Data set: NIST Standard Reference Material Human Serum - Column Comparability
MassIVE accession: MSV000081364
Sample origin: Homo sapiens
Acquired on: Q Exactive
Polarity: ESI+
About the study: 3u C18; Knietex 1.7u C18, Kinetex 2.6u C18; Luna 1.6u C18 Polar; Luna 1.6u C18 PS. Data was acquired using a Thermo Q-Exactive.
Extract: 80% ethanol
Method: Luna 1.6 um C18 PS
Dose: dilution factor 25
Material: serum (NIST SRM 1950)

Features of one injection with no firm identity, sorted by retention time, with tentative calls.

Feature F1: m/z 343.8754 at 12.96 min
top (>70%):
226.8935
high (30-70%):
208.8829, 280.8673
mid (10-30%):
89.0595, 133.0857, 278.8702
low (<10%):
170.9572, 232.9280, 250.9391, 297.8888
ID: Reads as inorganic or metal-containing ion.

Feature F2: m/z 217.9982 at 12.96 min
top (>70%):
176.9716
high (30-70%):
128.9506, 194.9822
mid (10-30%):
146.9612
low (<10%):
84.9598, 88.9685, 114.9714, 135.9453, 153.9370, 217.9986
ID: Reads as inorganic or metal-containing ion.

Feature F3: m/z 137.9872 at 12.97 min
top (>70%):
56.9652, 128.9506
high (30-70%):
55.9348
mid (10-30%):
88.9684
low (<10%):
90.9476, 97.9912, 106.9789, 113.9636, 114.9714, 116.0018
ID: Reads as inorganic or metal-containing ion.
